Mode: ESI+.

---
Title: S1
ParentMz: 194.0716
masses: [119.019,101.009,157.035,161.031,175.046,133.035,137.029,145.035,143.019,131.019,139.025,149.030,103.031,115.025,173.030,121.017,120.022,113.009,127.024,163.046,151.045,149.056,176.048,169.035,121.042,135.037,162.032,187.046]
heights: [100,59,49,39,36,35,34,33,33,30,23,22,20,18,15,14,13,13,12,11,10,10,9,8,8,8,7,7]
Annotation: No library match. No formula scored well. Observed at 17 s.

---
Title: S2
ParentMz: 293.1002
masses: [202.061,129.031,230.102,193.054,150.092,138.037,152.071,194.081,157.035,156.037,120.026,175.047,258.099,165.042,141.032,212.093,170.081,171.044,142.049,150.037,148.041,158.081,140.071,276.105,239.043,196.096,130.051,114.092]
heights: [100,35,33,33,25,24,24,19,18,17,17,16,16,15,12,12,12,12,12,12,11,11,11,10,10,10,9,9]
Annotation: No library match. No formula scored well. Fragments with one fitting formula: 152.071 C8H10NO2+, 150.092 C9H12NO+, 140.071 C7H10NO2+, 114.092 C6H12NO+. Observed at 20 s.

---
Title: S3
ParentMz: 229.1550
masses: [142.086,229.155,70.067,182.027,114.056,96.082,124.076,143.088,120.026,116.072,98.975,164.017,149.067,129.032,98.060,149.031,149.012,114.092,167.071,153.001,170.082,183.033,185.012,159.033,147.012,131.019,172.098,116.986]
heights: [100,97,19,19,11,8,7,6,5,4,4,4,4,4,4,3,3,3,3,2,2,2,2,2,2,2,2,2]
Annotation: [M]+ of C11H21N2O3; best candidate, uncertain: Tmap, CC(C(=O)N1CCCC1C(=O)[O-])[N+](C)(C)C. A better scan would help confirm this. Observed at 24 s.
Structure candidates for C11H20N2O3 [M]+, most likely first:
  Tmap, CC(C(=O)N1CCCC1C(=O)[O-])[N+](C)(C)C 63%
  none of these 37%

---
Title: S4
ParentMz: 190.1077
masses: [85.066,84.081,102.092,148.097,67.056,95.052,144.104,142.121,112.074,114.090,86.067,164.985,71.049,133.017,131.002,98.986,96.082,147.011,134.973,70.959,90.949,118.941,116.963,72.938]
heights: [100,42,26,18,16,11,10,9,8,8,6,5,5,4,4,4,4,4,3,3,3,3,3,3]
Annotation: Ion formula C8H16NO4+; adduct and structure open. A better scan would help confirm this. Observed at 28 s.

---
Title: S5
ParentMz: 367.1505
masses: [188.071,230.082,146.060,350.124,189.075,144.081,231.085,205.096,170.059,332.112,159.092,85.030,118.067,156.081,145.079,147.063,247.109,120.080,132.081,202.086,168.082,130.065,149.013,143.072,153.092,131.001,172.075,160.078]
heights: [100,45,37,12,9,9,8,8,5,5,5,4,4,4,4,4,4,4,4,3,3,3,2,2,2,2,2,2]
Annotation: Peaks explained: 350.124 C17H20NO7+, 230.082 C13H12NO3+, 188.071 C11H10NO2+, 146.060 C9H8NO+. Tentatively 1-beta-D-Glucopyranosyl-L-tryptophan, NC(Cc1cn(C2OC(CO)C(O)C(O)C2O)c2ccccc12)C(=O)O or a related isomer (C17H22N2O7, [M+H]+). Observed at 32 s.
Structure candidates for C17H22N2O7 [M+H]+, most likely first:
  Tryptophan 2-C-mannoside, NC(Cc1c(C2OC(CO)C(O)C(O)C2O)[nH]c2ccccc12)C(=O)O 29%
  1-beta-D-Glucopyranosyl-L-tryptophan, NC(Cc1cn(C2OC(CO)C(O)C(O)C2O)c2ccccc12)C(=O)O 9%
  NC(Cc1c[nH]c2ccccc12)C(=O)OC1C(O)OC(CO)C(O)C1O 4%
  none of these 58%

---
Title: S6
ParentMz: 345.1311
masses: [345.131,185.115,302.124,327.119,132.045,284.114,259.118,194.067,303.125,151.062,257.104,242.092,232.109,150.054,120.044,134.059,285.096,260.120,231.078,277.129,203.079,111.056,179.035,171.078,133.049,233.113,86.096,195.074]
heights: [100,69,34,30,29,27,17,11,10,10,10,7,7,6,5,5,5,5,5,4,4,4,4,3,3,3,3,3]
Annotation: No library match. No formula scored well. Losses from the precursor: HNCO to 302.124. Fragments with one fitting formula: 111.056 C5H7N2O+. Observed at 56 s.

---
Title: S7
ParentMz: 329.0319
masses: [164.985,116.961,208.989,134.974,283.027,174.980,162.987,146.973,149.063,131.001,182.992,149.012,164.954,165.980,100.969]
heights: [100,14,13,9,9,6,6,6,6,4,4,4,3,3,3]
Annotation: Reads as inorganic or metal-containing ion. Observed at 58 s.

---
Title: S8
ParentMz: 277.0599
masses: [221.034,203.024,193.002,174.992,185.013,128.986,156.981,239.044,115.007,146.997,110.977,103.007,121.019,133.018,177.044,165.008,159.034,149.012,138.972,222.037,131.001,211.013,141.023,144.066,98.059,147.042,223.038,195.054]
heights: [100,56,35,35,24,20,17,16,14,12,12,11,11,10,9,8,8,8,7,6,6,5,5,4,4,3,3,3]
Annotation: Reads as metal adduct ion. Observed at 93 s.

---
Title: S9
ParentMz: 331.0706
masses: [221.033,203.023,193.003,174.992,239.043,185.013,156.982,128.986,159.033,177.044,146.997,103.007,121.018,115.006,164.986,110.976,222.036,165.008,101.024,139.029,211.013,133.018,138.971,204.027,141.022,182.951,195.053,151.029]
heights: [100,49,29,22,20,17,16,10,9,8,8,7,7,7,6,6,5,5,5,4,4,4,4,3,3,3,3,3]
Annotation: Reads as metal adduct ion. Observed at 97 s.

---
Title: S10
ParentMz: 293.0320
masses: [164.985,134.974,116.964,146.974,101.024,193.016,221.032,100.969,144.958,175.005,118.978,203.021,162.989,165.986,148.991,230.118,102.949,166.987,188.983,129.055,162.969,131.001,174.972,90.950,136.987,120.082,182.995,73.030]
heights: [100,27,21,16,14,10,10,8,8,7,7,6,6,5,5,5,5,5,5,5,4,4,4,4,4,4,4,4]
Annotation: Reads as iron adduct ion (FeC9H17O7+). Observed at 98 s.

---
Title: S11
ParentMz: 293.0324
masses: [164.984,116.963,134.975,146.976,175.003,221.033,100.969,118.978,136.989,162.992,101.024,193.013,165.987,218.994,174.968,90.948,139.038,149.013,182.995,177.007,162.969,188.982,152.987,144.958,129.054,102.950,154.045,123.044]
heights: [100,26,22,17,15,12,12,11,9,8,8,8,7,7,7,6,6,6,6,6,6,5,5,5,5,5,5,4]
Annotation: Reads as iron adduct ion (FeC9H17O7+). Observed at 99 s.

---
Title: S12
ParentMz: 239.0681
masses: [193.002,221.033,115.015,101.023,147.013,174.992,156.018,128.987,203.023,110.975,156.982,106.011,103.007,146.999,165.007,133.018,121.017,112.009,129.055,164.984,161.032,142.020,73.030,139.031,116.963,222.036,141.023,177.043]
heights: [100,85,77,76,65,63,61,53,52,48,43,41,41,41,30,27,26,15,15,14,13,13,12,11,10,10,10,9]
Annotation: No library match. No formula scored well. Fragments with one fitting formula: 129.055 C6H9O3+, 101.023 C4H5O3+. Observed at 99 s.

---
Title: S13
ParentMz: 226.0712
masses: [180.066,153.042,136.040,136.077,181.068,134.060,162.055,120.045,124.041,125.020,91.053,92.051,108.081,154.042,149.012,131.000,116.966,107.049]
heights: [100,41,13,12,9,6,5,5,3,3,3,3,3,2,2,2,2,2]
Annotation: Fragments: 180.066 C9H10NO3+, 162.055 C9H8NO2+, 136.077 C8H10NO+, 136.040 C7H6NO2+, 134.060 C8H8NO+, 120.045 C7H6NO+. Tentatively CC(Nc1cc(C(=O)O)ccc1O)C(=O)O or a related isomer (C10H11NO5, [M+H]+). Class: Carboxylic acids and derivatives. Observed at 102 s.
Structure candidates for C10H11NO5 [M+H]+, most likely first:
  CC(Nc1cc(C(=O)O)ccc1O)C(=O)O 15%
  none of these 85%

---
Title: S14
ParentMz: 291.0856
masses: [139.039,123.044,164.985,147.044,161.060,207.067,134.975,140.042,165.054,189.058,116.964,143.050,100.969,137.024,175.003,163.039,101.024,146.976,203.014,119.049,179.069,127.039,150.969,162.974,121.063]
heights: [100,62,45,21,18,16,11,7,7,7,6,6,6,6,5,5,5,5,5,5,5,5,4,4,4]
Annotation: Assigned ions: 161.060 C10H9O2+, 147.044 C9H7O2+, 143.050 C10H7O+, 139.039 C7H7O3+, 137.024 C7H5O3+, 123.044 C7H7O2+. [M+H]+ of C15H14O6; probably epicatechin, Oc1cc(O)c2c(c1)OC(c1ccc(O)c(O)c1)C(O)C2 or a near isomer. Class: Flavonoids. Observed at 103 s.
Structure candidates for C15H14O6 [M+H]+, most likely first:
  epicatechin, Oc1cc(O)c2c(c1)OC(c1ccc(O)c(O)c1)C(O)C2 40%
  none of these 60%

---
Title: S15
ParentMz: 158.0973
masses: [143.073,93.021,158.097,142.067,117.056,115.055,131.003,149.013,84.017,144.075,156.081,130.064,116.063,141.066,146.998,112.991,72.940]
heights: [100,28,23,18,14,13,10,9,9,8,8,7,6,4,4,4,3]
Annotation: C11H12N+; most likely C11H11N as [M+H]+. No structure assigned. A better scan would help confirm this. Observed at 114 s.

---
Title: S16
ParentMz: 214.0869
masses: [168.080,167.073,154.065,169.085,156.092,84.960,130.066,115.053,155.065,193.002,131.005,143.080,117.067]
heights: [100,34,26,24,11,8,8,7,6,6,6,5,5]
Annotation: Best ion formula, uncertain: C13H12NO2+. This ion alone may not settle the call. Observed at 116 s.

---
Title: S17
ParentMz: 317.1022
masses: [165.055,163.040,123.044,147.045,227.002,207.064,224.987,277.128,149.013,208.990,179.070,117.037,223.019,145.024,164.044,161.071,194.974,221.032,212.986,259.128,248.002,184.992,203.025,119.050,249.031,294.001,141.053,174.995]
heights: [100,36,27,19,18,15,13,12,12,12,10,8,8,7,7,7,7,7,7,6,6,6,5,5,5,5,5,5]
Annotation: Peaks explained: 179.070 C10H11O3+, 165.055 C9H9O3+, 163.040 C9H7O3+, 147.045 C9H7O2+, 123.044 C7H7O2+, 119.050 C8H7O+. C17H17O6+; most likely C17H16O6 as [M+H]+. No structure assigned. Observed at 122 s.

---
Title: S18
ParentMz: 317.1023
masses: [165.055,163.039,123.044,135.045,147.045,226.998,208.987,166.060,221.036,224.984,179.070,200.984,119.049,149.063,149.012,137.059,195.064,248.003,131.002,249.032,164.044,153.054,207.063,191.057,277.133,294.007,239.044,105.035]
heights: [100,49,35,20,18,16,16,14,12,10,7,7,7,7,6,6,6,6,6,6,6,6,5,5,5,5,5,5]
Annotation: Fragments: 165.055 C9H9O3+, 163.039 C9H7O3+. C17H17O6+; most likely C17H16O6 as [M+H]+. No structure assigned. Observed at 123 s.

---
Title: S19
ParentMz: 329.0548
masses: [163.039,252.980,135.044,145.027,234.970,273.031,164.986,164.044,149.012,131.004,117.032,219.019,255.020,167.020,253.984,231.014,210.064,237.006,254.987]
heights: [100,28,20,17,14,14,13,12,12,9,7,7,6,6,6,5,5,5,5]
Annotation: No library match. Ranked ion formulas (unconfirmed): C11H13N4O6S+ 0.13. Observed at 125 s.

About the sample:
Organism or sample type: Malus domestica
Acquired on: maXis
Study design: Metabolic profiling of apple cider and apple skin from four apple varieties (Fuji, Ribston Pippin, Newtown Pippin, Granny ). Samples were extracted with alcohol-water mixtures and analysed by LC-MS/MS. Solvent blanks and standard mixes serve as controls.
Strain: Ribston Pippin
Material: apple cider
